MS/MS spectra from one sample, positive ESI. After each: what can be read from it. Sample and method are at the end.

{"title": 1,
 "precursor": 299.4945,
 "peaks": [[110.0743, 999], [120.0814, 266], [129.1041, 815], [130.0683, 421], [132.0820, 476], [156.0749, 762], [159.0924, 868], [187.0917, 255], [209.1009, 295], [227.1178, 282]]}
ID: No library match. Formula: undetermined. tR 170 s.

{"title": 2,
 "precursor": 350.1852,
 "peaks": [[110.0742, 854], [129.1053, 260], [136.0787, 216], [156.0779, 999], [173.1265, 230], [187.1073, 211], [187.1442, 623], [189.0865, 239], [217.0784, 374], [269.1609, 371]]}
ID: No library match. Formula: undetermined. tR 171 s.

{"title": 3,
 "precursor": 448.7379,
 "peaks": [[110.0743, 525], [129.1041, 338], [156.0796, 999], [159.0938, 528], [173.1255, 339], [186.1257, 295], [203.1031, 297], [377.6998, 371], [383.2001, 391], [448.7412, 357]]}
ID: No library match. Formula: undetermined. tR 171 s.

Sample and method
Organism or sample type: Homo sapiens
Mass spectrometer: maXis
Preparation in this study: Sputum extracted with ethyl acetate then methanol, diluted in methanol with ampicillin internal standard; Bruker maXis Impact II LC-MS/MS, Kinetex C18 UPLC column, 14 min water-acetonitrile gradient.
Material: sputum
Method: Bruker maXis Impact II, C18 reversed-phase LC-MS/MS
Extract: ethyl acetate and methanol
Clinical group: cystic fibrosis
Study: Longitudinal CF Sputum Samples
Tags: Cystic Fibrosis
Repository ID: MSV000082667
